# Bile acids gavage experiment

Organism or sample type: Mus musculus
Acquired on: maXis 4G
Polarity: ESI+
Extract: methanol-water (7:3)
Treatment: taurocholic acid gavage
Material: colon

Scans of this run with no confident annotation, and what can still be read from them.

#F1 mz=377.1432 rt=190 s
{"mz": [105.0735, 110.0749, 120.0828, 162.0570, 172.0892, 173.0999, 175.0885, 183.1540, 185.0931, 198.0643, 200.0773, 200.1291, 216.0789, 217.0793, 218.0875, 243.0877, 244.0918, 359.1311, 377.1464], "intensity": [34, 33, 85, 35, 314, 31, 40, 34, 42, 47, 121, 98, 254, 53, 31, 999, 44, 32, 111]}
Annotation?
[M+H]+ of C17H20N4O6, probably Riboflavin, Cc1cc2nc3c(=O)[nH]c(=O)nc-3n(CC(O)C(O)C(O)CO)c2cc1C. (p = 0.90).
Assigned peaks: 172.0892 C12H12O+•; 175.0885 C10H11N2O+; 185.0931 C8H13N2O3+; 243.0877 C11H15O6+; 377.1464 precursor
Structure candidates for C17H20N4O6 [M+H]+, most likely first: Riboflavin, Cc1cc2nc3c(=O)[nH]c(=O)nc-3n(CC(O)C(O)C(O)CO)c2cc1C 90%; something else 10%

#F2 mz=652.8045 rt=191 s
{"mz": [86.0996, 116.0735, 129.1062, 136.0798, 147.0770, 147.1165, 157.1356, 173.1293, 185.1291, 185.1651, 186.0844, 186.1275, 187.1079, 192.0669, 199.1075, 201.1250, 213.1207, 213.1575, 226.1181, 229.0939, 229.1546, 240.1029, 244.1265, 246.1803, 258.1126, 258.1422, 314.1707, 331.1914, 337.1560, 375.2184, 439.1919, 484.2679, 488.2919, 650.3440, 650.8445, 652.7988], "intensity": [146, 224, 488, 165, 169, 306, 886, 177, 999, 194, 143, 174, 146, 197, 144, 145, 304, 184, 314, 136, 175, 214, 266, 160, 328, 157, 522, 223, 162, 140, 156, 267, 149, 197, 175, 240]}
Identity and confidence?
By mass alone: 173.1293 C8H17N2O2+, 147.0770 C5H11N2O3+.

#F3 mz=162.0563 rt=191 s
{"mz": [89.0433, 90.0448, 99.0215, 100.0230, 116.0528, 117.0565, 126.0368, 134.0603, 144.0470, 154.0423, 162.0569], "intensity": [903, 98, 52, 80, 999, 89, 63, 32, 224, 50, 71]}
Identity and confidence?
Mass differences fit H2O to 144.0470, CH2O2 to 116.0528.

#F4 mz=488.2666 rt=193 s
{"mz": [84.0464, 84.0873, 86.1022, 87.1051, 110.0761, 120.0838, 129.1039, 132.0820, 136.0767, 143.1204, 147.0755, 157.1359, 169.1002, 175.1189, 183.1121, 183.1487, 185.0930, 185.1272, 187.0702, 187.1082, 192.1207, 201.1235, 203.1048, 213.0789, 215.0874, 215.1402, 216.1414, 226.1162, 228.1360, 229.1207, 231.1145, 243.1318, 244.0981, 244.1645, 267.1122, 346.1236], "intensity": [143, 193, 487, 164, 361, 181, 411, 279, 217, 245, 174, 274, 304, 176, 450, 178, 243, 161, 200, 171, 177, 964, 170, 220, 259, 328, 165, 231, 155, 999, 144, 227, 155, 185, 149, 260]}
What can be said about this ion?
By mass alone: 136.0767 C8H10NO+, 132.0820 C9H10N+. Possible markers: 136.0767 (tyrosine immonium).

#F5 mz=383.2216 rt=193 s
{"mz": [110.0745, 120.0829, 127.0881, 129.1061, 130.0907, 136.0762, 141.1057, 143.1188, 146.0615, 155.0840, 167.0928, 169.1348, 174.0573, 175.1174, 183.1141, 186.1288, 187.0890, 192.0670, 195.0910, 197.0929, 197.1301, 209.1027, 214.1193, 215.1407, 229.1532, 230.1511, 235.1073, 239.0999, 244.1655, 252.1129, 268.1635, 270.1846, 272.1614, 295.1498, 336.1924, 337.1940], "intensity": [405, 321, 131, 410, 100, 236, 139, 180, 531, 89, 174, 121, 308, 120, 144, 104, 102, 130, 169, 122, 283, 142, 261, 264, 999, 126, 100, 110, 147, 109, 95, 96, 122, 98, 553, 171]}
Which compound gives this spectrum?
By mass alone: 169.1348 C9H17N2O+, 167.0928 C6H15O5+, 143.1188 C7H15N2O+, 136.0762 C8H10NO+. Possible markers: 136.0762 (tyrosine immonium).

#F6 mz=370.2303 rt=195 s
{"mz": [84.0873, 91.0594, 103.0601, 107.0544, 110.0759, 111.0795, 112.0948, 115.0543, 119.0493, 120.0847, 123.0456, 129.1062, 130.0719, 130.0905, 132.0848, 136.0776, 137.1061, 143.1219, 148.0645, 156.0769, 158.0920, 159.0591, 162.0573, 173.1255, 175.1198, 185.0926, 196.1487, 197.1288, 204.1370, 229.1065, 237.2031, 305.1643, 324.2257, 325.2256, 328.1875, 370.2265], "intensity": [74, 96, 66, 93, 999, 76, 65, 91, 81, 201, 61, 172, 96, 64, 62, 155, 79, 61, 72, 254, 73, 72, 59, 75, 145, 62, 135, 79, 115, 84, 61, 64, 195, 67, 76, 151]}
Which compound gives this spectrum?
Tentative composition C18H32N3O5+. This scan alone may not settle the call. Much of the strong signal is not assigned to this ion.

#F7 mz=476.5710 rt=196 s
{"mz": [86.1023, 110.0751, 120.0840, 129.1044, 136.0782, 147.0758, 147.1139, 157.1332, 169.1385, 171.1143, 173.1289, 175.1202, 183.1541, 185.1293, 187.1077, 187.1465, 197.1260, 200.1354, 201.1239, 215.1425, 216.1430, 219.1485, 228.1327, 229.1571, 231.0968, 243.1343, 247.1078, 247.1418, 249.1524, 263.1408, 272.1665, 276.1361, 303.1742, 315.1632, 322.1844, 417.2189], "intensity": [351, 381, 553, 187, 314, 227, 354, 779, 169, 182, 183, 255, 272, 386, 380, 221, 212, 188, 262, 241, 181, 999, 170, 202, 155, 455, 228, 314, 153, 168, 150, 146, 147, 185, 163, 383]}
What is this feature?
By mass alone: 173.1289 C8H17N2O2+, 147.1139 C6H15N2O2+.

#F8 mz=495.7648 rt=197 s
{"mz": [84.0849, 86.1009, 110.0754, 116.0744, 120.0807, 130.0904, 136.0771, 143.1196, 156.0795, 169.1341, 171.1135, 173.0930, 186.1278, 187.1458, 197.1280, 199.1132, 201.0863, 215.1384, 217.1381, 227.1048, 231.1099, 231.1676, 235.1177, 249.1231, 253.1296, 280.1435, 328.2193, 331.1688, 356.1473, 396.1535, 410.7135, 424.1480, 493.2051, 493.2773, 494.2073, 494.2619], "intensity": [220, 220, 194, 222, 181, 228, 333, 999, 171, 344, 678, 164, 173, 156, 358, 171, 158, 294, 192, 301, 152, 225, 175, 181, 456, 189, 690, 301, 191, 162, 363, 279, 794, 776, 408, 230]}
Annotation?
By mass alone: 173.0930 C7H13N2O3+, 171.1135 C8H15N2O2+, 169.1341 C9H17N2O+.

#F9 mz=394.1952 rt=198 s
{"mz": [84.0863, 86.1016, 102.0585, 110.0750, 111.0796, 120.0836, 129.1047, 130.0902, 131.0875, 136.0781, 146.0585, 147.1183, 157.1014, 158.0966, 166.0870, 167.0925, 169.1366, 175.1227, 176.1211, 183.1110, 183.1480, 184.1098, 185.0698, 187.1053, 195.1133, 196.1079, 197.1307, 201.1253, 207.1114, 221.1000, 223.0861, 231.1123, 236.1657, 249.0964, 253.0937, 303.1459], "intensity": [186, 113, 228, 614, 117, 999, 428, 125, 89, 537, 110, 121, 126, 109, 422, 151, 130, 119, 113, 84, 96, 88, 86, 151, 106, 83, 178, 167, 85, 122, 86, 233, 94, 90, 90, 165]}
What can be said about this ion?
The ion is C19H28N3O6+. Much of the strong signal is not assigned to this ion.

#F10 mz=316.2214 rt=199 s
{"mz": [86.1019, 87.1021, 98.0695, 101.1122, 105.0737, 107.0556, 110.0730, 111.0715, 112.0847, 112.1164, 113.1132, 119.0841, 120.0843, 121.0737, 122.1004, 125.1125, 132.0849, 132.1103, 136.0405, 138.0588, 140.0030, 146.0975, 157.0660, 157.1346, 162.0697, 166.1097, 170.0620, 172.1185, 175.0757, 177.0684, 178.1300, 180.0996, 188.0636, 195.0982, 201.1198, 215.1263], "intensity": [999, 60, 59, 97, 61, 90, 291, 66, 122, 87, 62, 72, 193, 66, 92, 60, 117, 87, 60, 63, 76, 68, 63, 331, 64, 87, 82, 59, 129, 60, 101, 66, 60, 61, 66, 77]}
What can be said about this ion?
Tentative composition C15H30N3O4+. This scan alone may not settle the call. Much of the strong signal is not assigned to this ion.

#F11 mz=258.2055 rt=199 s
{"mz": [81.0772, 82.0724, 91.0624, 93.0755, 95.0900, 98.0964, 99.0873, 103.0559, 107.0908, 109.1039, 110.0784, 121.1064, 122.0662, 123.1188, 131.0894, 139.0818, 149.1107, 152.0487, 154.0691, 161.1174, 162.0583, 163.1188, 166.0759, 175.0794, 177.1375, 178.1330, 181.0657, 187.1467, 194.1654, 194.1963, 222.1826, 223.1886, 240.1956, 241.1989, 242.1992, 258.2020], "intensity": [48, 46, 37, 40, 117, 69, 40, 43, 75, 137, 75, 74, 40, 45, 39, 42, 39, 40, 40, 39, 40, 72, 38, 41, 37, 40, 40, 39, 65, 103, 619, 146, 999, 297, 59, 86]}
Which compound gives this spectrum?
The ion is C14H28NO3+. This scan alone may not settle the call.

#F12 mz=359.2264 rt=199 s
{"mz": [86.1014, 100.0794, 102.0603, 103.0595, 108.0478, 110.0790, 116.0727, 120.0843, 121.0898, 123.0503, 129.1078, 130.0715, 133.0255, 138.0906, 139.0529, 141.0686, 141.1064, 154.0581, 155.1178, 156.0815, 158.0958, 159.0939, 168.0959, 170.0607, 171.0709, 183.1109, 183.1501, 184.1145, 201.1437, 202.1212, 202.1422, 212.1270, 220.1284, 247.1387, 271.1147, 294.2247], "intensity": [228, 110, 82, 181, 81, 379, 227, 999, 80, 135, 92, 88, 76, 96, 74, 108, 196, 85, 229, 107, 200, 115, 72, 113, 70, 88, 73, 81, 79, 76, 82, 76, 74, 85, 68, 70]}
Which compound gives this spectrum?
The ion is C16H31N4O5+. This scan alone may not settle the call. Much of the strong signal is not assigned to this ion.

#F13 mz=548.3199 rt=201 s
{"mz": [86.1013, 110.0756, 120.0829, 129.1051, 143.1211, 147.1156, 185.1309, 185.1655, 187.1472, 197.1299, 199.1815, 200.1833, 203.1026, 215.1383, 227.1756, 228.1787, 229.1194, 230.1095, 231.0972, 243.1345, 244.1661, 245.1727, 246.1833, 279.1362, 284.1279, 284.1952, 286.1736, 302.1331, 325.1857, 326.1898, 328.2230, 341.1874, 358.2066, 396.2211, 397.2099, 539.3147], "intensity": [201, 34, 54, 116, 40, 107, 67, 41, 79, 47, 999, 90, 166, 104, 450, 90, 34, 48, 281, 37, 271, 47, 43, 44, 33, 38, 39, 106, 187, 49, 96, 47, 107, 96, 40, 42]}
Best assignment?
Tentative composition C27H50NO8S+. The call may need more than this one scan. Much of the strong signal is not assigned to this ion.

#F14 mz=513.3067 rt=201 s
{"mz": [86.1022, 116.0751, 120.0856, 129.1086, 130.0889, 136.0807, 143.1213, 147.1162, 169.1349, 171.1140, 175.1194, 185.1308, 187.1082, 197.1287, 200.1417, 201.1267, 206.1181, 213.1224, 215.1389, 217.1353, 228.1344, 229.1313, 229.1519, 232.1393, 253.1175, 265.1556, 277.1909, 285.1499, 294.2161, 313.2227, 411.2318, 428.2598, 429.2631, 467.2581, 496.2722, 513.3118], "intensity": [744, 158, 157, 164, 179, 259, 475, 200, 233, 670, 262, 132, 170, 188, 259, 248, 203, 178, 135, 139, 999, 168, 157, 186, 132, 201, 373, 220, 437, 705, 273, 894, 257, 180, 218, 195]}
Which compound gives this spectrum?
By mass alone: 171.1140 C8H15N2O2+, 169.1349 C9H17N2O+.

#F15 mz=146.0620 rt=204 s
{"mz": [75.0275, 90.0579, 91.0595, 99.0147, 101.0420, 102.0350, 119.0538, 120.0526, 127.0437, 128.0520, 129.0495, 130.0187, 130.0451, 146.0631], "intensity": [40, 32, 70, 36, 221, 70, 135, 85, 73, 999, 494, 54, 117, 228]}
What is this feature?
Tentative composition C6H12NOS+. The call may need more than this one scan.

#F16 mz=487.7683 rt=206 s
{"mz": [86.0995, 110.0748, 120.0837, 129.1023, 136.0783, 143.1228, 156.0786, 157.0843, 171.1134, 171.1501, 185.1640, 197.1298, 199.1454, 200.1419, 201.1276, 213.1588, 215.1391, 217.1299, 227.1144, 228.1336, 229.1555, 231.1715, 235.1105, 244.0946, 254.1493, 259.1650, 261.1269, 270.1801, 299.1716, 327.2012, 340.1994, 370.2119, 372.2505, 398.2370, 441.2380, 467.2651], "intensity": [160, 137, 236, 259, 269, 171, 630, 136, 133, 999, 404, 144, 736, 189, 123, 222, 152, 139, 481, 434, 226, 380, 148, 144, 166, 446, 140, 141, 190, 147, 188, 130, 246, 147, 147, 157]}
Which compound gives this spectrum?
By mass alone: 171.1501 C9H19N2O+, 171.1134 C8H15N2O2+.
